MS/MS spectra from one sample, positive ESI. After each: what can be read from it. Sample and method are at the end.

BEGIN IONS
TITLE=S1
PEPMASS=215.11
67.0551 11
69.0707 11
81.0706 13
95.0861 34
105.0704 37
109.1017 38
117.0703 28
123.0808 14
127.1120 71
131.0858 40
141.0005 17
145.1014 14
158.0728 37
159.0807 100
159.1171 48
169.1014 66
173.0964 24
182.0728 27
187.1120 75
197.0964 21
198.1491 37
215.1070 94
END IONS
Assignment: By mass alone: 109.1017 C8H13+, 95.0861 C7H11+, 81.0706 C6H9+, 69.0707 C5H9+, 67.0551 C5H7+. No confident formula. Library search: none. RT 30.7 min.

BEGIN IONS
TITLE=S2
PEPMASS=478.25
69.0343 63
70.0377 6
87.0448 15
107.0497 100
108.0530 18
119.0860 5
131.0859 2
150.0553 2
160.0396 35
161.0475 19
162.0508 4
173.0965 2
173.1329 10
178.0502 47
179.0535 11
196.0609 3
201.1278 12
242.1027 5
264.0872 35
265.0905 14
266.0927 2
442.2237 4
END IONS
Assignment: By mass alone: 107.0497 C7H7O+, 87.0448 C4H7O2+, 69.0343 C4H5O+. No confident formula. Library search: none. RT 30.8 min.

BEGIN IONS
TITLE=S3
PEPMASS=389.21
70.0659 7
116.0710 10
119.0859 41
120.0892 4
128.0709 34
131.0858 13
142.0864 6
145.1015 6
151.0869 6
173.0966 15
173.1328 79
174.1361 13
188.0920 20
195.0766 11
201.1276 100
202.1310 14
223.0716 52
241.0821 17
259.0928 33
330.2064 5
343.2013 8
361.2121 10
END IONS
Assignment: By mass alone: 145.1015 C11H13+, 131.0858 C10H11+, 119.0859 C9H11+, 116.0710 C5H10NO2+, 70.0659 C4H8N+. No confident formula. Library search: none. RT 30.9 min.

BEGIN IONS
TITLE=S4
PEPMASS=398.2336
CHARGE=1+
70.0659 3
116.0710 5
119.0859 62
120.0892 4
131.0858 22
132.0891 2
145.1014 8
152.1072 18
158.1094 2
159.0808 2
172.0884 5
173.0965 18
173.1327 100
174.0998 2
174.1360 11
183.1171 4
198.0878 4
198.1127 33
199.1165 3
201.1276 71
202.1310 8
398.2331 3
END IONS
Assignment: By mass alone: 145.1014 C11H13+, 131.0858 C10H11+, 119.0859 C9H11+, 116.0710 C5H10NO2+. No confident formula. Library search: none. RT 30.7 min.

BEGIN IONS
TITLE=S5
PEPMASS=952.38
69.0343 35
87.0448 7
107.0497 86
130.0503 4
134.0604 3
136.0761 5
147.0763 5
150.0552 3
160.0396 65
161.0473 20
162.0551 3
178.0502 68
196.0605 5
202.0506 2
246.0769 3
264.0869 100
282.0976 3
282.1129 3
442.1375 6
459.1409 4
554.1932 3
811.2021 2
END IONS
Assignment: By mass alone: 147.0763 C5H11N2O3+, 107.0497 C7H7O+, 87.0448 C4H7O2+, 69.0343 C4H5O+. No confident formula. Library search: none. RT 31.2 min.

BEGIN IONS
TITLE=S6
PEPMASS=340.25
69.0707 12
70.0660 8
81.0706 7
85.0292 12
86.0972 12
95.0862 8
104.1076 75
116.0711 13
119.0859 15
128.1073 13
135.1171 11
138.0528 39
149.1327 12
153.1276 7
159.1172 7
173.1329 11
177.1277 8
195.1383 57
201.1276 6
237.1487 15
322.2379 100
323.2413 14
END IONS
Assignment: By mass alone: 149.1327 C11H17+, 119.0859 C9H11+, 116.0711 C5H10NO2+, 104.1076 C5H14NO+, 95.0862 C7H11+, 86.0972 C5H12N+, 85.0292 C4H5O2+, 81.0706 C6H9+, 70.0660 C4H8N+, 69.0707 C5H9+. No confident formula. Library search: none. RT 30.8 min.

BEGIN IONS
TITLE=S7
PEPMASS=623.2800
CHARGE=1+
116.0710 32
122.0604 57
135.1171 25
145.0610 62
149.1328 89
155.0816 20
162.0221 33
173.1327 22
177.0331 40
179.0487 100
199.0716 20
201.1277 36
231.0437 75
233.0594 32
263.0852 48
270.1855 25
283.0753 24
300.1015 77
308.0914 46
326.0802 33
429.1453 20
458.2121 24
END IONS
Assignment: By mass alone: 149.1328 C11H17+, 145.0610 C5H9N2O3+, 122.0604 C7H8NO+, 116.0710 C5H10NO2+. No confident formula. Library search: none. RT 31.0 min.

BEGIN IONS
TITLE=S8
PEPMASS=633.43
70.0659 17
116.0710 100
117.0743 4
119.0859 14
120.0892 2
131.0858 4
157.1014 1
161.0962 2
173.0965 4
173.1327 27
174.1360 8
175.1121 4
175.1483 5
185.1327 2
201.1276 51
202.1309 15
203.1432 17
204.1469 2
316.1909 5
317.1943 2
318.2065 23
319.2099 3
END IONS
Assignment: By mass alone: 119.0859 C9H11+, 116.0710 C5H10NO2+, 70.0659 C4H8N+. No confident formula. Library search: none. RT 30.8 min.

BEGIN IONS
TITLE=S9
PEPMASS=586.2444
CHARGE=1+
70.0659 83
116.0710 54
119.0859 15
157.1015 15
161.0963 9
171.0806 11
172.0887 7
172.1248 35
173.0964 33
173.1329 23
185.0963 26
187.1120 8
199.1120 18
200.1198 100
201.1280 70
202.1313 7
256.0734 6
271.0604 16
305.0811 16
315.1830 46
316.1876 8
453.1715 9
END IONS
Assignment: By mass alone: 157.1015 C12H13+, 119.0859 C9H11+, 116.0710 C5H10NO2+, 70.0659 C4H8N+. No confident formula. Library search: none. RT 31.2 min.

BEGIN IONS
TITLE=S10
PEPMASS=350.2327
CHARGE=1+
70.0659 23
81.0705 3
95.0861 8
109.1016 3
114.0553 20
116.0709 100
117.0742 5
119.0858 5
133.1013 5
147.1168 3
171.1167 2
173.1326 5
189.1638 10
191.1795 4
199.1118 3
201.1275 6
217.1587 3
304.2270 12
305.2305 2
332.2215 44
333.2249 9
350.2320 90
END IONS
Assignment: By mass alone: 116.0709 C5H10NO2+, 114.0553 C5H8NO2+, 95.0861 C7H11+, 70.0659 C4H8N+. No confident formula. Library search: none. RT 31.1 min.

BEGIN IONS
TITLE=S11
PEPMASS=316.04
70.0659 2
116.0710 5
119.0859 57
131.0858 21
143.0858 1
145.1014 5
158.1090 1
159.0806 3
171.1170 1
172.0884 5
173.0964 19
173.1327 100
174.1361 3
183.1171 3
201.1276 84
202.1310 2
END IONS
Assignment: No confident formula. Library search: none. RT 31.1 min.

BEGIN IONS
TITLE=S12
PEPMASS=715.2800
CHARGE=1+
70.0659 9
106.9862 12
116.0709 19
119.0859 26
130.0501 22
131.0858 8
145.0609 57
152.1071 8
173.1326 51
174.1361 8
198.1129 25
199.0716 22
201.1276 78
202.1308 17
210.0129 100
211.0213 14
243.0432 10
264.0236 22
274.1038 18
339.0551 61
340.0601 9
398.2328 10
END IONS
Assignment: By mass alone: 145.0609 C5H9N2O3+, 131.0858 C10H11+, 130.0501 C5H8NO3+, 119.0859 C9H11+, 116.0709 C5H10NO2+, 70.0659 C4H8N+. No confident formula. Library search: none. RT 30.7 min.

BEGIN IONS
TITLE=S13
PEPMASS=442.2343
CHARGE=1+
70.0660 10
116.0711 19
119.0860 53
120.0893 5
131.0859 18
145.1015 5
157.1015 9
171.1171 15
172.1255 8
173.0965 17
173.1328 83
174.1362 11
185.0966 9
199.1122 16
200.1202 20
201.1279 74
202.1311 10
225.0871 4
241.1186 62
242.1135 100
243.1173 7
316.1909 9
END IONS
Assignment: By mass alone: 171.1171 C13H15+, 157.1015 C12H13+, 145.1015 C11H13+, 131.0859 C10H11+, 119.0860 C9H11+, 116.0711 C5H10NO2+, 70.0660 C4H8N+. No confident formula. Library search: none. RT 30.9 min.

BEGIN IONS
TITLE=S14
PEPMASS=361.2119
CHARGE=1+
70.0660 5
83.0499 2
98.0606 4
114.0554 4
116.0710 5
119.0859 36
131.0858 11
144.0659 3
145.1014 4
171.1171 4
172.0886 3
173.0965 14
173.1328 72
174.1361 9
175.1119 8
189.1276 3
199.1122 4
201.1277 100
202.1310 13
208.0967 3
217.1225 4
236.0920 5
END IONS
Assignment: By mass alone: 131.0858 C10H11+, 119.0859 C9H11+. No confident formula. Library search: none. RT 30.9 min.

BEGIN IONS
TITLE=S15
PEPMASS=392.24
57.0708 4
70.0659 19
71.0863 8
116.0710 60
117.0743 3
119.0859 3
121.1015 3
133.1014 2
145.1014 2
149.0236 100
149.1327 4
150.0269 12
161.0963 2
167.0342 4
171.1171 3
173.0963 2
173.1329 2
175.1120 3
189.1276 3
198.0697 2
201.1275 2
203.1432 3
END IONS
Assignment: By mass alone: 116.0710 C5H10NO2+, 71.0863 C5H11+, 70.0659 C4H8N+. No confident formula. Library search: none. RT 31.1 min.

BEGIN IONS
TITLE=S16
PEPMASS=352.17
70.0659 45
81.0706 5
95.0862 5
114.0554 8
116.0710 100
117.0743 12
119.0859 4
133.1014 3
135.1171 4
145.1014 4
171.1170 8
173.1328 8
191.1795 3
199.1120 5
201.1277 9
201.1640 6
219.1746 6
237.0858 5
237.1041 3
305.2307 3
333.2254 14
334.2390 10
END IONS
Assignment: By mass alone: 171.1170 C13H15+, 116.0710 C5H10NO2+, 114.0554 C5H8NO2+, 70.0659 C4H8N+. No confident formula. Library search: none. RT 30.8 min.

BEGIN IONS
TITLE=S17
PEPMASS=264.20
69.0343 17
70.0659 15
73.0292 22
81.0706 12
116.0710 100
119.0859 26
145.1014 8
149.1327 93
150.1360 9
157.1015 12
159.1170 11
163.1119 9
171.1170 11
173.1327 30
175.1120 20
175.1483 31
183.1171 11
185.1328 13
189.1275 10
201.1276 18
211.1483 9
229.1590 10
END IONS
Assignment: No confident formula. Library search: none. RT 31.2 min.

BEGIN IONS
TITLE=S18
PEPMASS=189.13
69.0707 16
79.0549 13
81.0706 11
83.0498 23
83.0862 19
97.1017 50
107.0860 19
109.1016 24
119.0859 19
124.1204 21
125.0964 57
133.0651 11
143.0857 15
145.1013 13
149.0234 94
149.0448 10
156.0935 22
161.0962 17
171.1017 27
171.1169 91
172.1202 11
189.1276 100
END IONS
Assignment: By mass alone: 97.1017 C7H13+, 83.0862 C6H11+, 83.0498 C5H7O+, 81.0706 C6H9+, 79.0549 C6H7+, 69.0707 C5H9+. No confident formula. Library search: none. RT 31.1 min.

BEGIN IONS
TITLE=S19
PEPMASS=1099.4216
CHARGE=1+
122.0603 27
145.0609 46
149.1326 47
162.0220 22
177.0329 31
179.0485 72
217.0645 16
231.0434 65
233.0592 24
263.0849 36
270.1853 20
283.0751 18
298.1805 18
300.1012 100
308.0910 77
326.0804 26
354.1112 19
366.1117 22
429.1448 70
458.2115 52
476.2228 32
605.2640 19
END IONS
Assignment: By mass alone: 149.1326 C11H17+, 145.0609 C5H9N2O3+. No confident formula. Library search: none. RT 31.1 min.

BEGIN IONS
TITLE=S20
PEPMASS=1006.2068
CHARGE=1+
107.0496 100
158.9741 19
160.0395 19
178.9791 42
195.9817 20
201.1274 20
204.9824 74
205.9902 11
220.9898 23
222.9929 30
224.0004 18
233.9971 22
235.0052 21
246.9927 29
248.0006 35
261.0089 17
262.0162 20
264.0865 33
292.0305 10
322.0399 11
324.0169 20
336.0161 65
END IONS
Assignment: By mass alone: 107.0496 C7H7O+. No confident formula. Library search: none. RT 31.0 min.

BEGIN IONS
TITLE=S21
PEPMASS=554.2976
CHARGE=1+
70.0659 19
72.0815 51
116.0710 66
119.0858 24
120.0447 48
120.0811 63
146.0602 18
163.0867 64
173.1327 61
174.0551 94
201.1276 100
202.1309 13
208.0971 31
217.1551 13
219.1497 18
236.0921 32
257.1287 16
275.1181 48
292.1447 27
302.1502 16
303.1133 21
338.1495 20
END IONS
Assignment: By mass alone: 120.0811 C8H10N+, 119.0858 C9H11+, 116.0710 C5H10NO2+, 72.0815 C4H10N+, 70.0659 C4H8N+. No confident formula. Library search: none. RT 31.1 min.

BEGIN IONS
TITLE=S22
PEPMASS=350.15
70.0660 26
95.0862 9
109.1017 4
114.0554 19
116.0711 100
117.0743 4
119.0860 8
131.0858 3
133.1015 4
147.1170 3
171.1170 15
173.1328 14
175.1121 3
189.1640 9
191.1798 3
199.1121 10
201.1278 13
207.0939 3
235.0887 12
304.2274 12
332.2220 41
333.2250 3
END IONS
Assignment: By mass alone: 171.1170 C13H15+, 119.0860 C9H11+, 116.0711 C5H10NO2+, 114.0554 C5H8NO2+, 95.0862 C7H11+, 70.0660 C4H8N+. No confident formula. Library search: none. RT 30.8 min.

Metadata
Source: Aspergillus aculeatus
Mass spectrometer: Q Exactive
Project: FAC-MS A terreus
